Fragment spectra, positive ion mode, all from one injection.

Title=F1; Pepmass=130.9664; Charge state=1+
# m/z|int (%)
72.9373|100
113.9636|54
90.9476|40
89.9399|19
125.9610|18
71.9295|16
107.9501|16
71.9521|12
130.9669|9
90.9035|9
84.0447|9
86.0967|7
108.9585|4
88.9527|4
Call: Reads as inorganic or metal-containing ion. tR 2.0 min.

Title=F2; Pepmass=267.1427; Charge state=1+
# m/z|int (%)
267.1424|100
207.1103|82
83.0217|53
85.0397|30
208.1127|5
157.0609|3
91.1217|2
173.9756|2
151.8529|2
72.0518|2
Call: Small ions: 85.0397 C3H5N2O+. Candidate ion formulas, none certain: C10H20N4NaO3+ (75% of fragment height). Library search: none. tR 2.0 min.

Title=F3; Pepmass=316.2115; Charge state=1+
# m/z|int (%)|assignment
102.0913|100|C5H12NO+
316.2124|35|C16H30NO5+ (precursor)
123.1169|22|C9H15+
158.0436|14|
182.0419|5|
84.0808|5|C5H10N+
86.0964|4|C5H12N+
62.0604|4|
81.0699|4|
103.0949|3|
104.9802|3|
188.0126|2|
52.9181|2|
51.9212|2|
Call: C16H30NO5+; most likely C16H29NO5 as [M+H]+. No structure assigned. tR 2.1 min.
Structure candidates for C16H29NO5 [M+H]+, most likely first: COC(=O)CCC(=O)OCCN1C(C)(C)CC(O)CC1(C)C (11%) | CC1(C)CC(OC(=O)CCCC(=O)O)CC(C)(C)N1CCO (in silico) (3%) | COC(=O)CCC(=O)OC1CC(C)(C)N(CCO)C(C)(C)C1 (in silico) (3%) | not listed (83%)

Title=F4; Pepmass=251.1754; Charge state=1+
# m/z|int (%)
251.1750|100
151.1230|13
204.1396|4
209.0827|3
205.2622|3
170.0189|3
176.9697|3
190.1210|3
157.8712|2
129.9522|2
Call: Ion formula probably C14H23N2O2+. tR 2.1 min.

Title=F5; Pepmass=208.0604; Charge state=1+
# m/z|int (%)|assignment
162.0550|100|C9H8NO2+ (loss of CH2O2)
149.0600|27|C9H9O2+ (loss of CHNO2)
208.0604|25|C10H10NO4+ (precursor)
84.9598|6|
142.0785|4|
88.0694|4|
58.0659|4|
52.0626|4|
Call: C10H10NO4+; most likely C10H9NO4 as [M+H]+. No structure assigned. tR 2.1 min.

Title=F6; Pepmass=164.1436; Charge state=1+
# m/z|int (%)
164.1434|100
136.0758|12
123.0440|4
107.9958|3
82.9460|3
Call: Ion formula probably C11H18N+. tR 2.2 min.

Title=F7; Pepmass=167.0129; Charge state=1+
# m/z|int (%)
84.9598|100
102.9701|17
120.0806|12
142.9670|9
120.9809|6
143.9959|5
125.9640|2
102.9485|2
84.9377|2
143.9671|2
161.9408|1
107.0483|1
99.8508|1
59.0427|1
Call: Reads as calcium adduct ion (CaC5H7N2O2+). tR 2.2 min.

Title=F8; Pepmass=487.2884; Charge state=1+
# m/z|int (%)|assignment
86.0965|100|C5H12N+
200.1029|39|C8H14N3O3+
201.0869|25|C8H13N2O4+
218.1138|21|C8H16N3O4+
72.0810|18|C4H10N+
101.0711|17|C4H9N2O+
84.0445|9|C4H6NO+
84.0810|7|C5H10N+
129.1027|6|C6H13N2O+
426.0497|5|
270.1794|5|
143.1178|5|C7H15N2O+
70.0655|5|C4H8N+
178.1873|4|
Call: C21H39N6O7+; most likely C21H38N6O7 as [M+H]+. No structure assigned. This scan alone may not settle the call. tR 2.2 min.

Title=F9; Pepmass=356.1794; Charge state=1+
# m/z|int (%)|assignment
356.1790|100|C14H27N3NaO6+ (precursor)
326.1683|11|C13H25N3NaO5+ (loss of CH2O)
312.1536|4|C12H23N3NaO5+ (loss of C2H4O)
114.0662|4|C4H8N3O+
269.1474|4|C11H22N2NaO4+ (loss of C3H5NO2)
84.0809|3|C5H10N+
168.0997|3|C7H15NNaO2+
308.1575|3|C13H23N3NaO4+ (loss of CH4O2)
225.1218|2|C9H18N2NaO3+
70.0652|2|C4H8N+
86.0961|2|C5H12N+
247.1044|2|
326.2079|2|
110.0288|2|
Call: C14H27N3NaO6+; most likely C14H27N3O6 as [M+Na]+. No structure assigned. tR 2.3 min.

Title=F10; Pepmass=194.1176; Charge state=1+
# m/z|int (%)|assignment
194.1174|100|C11H16NO2+ (precursor)
135.0439|62|C8H7O2+ (loss of C3H9N)
58.0656|20|C3H8N+
107.0490|4|C7H7O+ (loss of C4H9NO)
136.0473|3|
71.9521|3|
147.0637|1|
109.1105|1|
112.9881|1|
134.1044|1|
79.0610|1|
Call: [M]+ of C11H16NO2; best candidate, uncertain: (4-carboxyphenyl)methyl-trimethylazanium, C[N+](C)(C)Cc1ccc(C(=O)O)cc1. tR 2.4 min.
Structure candidates for C11H16NO2 [M]+, most likely first: (4-carboxyphenyl)methyl-trimethylazanium, C[N+](C)(C)Cc1ccc(C(=O)O)cc1 (58%) | (3-carboxyphenyl)methyl-trimethylazanium, C[N+](C)(C)Cc1cccc(C(=O)O)c1 (6%) | not listed (36%)

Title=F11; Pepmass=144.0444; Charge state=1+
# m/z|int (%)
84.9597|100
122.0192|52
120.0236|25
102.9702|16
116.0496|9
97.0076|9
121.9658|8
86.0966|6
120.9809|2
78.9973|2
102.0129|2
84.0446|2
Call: Ion formula probably C9H6NO+. This ion alone may not settle the call. Some main peaks are unassigned, so the spectrum may be mixed. tR 2.4 min.

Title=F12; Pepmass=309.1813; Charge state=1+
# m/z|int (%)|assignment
309.1804|100|C16H25N2O4+ (precursor)
209.1281|37|C11H17N2O2+
55.0547|6|C4H7+
86.0965|4|C5H12N+
101.0597|4|C5H9O2+
84.0807|4|C5H10N+
55.0574|3|
Call: Ion formula probably C16H25N2O4+. tR 2.4 min.

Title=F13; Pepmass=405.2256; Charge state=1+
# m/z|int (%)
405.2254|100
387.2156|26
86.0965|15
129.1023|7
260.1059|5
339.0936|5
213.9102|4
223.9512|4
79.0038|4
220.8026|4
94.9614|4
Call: Mass differences fit H2O to 387.2156. Small ions: 129.1023 C6H13N2O+, 86.0965 C5H12N+. Commonly read as 86.0965 (leucine or isoleucine immonium), though other structures fit. No confident formula. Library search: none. tR 2.4 min.

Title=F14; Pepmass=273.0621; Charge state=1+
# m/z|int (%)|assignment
273.0616|100|C12H9N4O4+ (precursor)
202.0616|28|C10H8N3O2+ (loss of C2HNO2)
246.0505|25|C11H8N3O4+ (loss of HCN)
219.1489|10|
255.1730|8|
74.9542|6|
Call: Ion formula probably C12H9N4O4+. This scan alone may not settle the call. tR 2.4 min.
Structure candidates for C12H8N4O4 [M+H]+, most likely first: 10-methyl-2,4-dioxobenzo[g]pteridine-7-carboxylic acid, Cn1c2nc(=O)[nH]c(=O)c-2nc2cc(C(=O)O)ccc21 (7%) | 8-methyl-2,4-dioxo-1H-benzo[g]pteridine-7-carboxylic acid, Cc1cc2nc3[nH]c(=O)[nH]c(=O)c3nc2cc1C(=O)O (3%) | not listed (90%)

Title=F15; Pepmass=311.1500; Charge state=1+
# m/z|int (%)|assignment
311.1457|100|
211.1444|18|
84.0812|16|C5H10N+
72.0810|15|C4H10N+
120.0813|14|C8H10N+
129.1024|13|C6H13N2O+
105.0505|10|
55.0548|10|C4H7+
76.9089|9|
129.0480|9|
68.8930|8|
Call: Ion formula probably C17H19N4O2+. tR 2.4 min.
Structure candidates for C17H15N3O2 [M+NH4]+, most likely first: CC1=NN=C(c2ccc(N)cc2)c2cc3c(cc2C1)OCO3 (22%) | not listed (78%)

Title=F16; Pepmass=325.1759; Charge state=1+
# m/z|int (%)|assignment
325.1755|100|C16H25N2O5+ (precursor)
225.1235|11|C11H17N2O3+
207.1128|9|C11H15N2O2+
307.1647|5|C16H23N2O4+ (loss of H2O)
101.0597|4|C5H9O2+
55.0547|3|C4H7+
126.0549|2|C6H8NO2+
83.0492|2|C5H7O+
125.0710|1|C6H9N2O+
208.1160|1|
226.1275|1|
308.1659|1|
163.0863|1|C9H11N2O+
Call: Ion formula probably C16H25N2O5+. This scan alone may not settle the call. tR 2.4 min.

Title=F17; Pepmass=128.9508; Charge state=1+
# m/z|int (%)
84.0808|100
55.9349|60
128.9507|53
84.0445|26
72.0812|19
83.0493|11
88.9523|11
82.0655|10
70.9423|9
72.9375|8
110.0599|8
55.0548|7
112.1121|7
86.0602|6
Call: No confident formula. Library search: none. tR 2.5 min.

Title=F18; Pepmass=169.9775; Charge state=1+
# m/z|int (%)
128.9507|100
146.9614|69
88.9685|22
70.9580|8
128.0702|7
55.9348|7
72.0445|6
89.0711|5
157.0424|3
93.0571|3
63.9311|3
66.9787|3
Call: Reads as inorganic or metal-containing ion. tR 2.5 min.

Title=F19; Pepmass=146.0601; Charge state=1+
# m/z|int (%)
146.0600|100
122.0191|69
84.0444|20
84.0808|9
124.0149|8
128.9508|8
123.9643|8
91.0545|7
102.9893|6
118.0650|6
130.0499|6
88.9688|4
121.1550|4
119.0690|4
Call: The ion is C9H8NO+. tR 2.5 min.

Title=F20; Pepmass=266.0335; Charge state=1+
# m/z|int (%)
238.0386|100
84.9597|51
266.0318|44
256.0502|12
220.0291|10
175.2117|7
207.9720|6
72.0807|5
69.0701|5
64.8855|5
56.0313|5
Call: Reads as calcium adduct ion (CaC10H12NO5+). tR 2.6 min.

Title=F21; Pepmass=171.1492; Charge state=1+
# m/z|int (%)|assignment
72.0810|100|C4H10N+ (loss of C5H9NO)
148.9770|96|
171.1494|60|C9H19N2O+ (precursor)
130.9665|41|
89.0710|40|C3H9N2O+ (loss of C6H10)
86.0965|40|C5H12N+ (loss of C4H7NO)
72.0446|30|C3H6NO+ (loss of C6H13N)
107.9501|23|
89.9400|21|
143.1180|19|C7H15N2O+ (loss of C2H4)
125.9608|13|
83.0854|6|C6H11+ (loss of C3H8N2O)
75.0555|5|C2H7N2O+ (loss of C7H12)
138.0908|4|
Call: [M+H]+ of C9H18N2O; best candidate, uncertain: 3-Cyclohexyl-1,1-dimethylurea, CN(C)C(=O)NC1CCCCC1. tR 2.6 min.
Structure candidates for C9H18N2O [M+H]+, most likely first: 3-Cyclohexyl-1,1-dimethylurea, CN(C)C(=O)NC1CCCCC1 (57%) | not listed (43%)

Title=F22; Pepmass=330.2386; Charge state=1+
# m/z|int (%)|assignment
72.0810|100|C4H10N+
171.1490|78|C9H19N2O+
270.1814|31|C13H24N3O3+ (loss of C3H8O)
199.1439|25|C10H19N2O2+
86.0964|17|C5H12N+
70.0654|5|C4H8N+
129.1020|4|C6H13N2O+
266.0314|4|
287.2259|3|
96.0729|3|
258.0279|3|
60.0762|3|
55.0768|3|
89.0186|3|
Call: C16H32N3O4+; most likely C16H31N3O4 as [M+H]+. No structure assigned. tR 2.6 min.
Structure candidates for C16H31N3O4 [M+H]+, most likely first: Val-Val-Leu, CC(C)CC(NC(=O)C(NC(=O)C(N)C(C)C)C(C)C)C(=O)O (29%) | Val-Val-Ile, CCC(C)C(NC(=O)C(NC(=O)C(N)C(C)C)C(C)C)C(=O)O (18%) | not listed (53%)

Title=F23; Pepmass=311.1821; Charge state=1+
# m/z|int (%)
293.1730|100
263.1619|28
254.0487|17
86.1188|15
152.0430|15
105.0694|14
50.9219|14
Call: Small ions: 105.0694 C8H9+. No confident formula. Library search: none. tR 2.6 min.

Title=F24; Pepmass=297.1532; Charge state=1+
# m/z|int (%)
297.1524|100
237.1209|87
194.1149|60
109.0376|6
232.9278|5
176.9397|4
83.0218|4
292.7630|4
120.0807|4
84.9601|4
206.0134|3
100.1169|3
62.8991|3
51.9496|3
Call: Candidate ion formulas, none certain: C11H22N4NaO4+ (61% of fragment height). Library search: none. tR 2.6 min.

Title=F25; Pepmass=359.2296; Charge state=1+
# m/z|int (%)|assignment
200.1393|100|C9H18N3O2+
86.0965|90|C5H12N+
183.1131|25|C9H15N2O2+
155.1177|22|C8H15N2O+
141.1022|17|C7H13N2O+
70.0654|13|C4H8N+
228.1354|11|
104.0525|6|
84.0807|6|C5H10N+
201.1423|5|
325.1771|5|
211.1101|4|
129.1023|4|C6H13N2O+
84.0440|4|
Call: Tentatively Asn-Ile-Leu, CCC(C)C(NC(=O)C(N)CC(N)=O)C(=O)NC(CC(C)C)C(=O)O or a related isomer (C16H30N4O5, [M+H]+). Class: Polypeptides. tR 2.6 min.

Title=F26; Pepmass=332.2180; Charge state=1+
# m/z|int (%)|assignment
173.1285|100|C8H17N2O2+
86.0965|38|C5H12N+
201.1237|15|C9H17N2O3+
60.0448|10|C2H6NO+
87.0555|8|C3H7N2O+
128.1070|5|C7H14NO+
174.1318|4|
84.0810|3|
296.1888|3|
105.0666|3|
70.0655|2|
320.1014|2|
69.9003|2|
82.1176|2|
Call: Tentatively Ser-Ile-Leu, CCC(C)C(NC(=O)C(N)CO)C(=O)NC(CC(C)C)C(=O)O or a related isomer (C15H29N3O5, [M+H]+). Class: Carboxylic acids and derivatives. tR 2.6 min.
Structure candidates for C15H29N3O5 [M+H]+, most likely first: Ser-Ile-Ile, CCC(C)C(NC(=O)C(NC(=O)C(N)CO)C(C)CC)C(=O)O (16%) | Ser-Ile-Leu, CCC(C)C(NC(=O)C(N)CO)C(=O)NC(CC(C)C)C(=O)O (10%) | Ser-Leu-Leu, CC(C)CC(NC(=O)C(CC(C)C)NC(=O)C(N)CO)C(=O)O (4%) | Ser-Leu-Ile, CCC(C)C(NC(=O)C(CC(C)C)NC(=O)C(N)CO)C(=O)O (4%) | not listed (66%)

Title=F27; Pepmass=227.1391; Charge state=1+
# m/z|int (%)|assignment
86.0965|100|C5H12N+
157.0608|84|C6H9N2O3+ (loss of C5H10)
155.1178|32|C8H15N2O+ (loss of C3H4O2)
141.1024|25|C7H13N2O+ (loss of C4H6O2)
200.1399|21|
183.1138|14|
97.0285|13|C5H5O2+
129.0664|8|C5H9N2O2+ (loss of C6H10O)
87.0555|7|C3H7N2O+
69.0705|5|C5H9+
114.0552|5|C5H8NO2+
158.0659|4|
138.0915|3|
Call: [M+H]+ of C11H18N2O3; best candidate, uncertain: pentobarbital, CCCC(C)C1(CC)C(=O)NC(=O)NC1=O. tR 2.6 min.
Structure candidates for C11H18N2O3 [M+H]+, most likely first: pentobarbital, CCCC(C)C1(CC)C(=O)NC(=O)NC1=O (69%) | 5-ethyl-5-pentan-3-yl-1,3-diazinane-2,4,6-trione, CCC(CC)C1(CC)C(=O)NC(=O)NC1=O (5%) | not listed (26%)

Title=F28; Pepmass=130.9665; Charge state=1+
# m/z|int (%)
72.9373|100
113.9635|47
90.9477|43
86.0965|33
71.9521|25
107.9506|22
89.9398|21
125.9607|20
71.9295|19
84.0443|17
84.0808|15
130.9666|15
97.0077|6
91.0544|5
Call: Reads as inorganic or metal-containing ion. tR 2.6 min.

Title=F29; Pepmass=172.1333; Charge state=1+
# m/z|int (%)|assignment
148.9771|100|
154.1226|89|C9H16NO+ (loss of H2O)
86.0965|52|C5H12N+ (loss of C4H6O2)
128.1068|44|C7H14NO+ (loss of C2H4O)
109.1012|42|C8H13+ (loss of CH5NO2)
87.0554|39|
130.9665|38|
56.0500|31|C3H6N+
172.1333|25|C9H18NO2+ (precursor)
125.9608|23|
60.0448|22|C2H6NO+
69.0702|22|C5H9+
89.9399|22|
72.0447|19|C3H6NO+
Call: The ion is C9H18NO2+. tR 2.6 min.

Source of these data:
Organism: Rattus
Instrument: Q Exactive
Preparation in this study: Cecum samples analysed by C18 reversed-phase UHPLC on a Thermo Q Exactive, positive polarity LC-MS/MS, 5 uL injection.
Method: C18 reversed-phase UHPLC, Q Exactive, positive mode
Material: cecum
Dataset: SEED - Rat Cecum
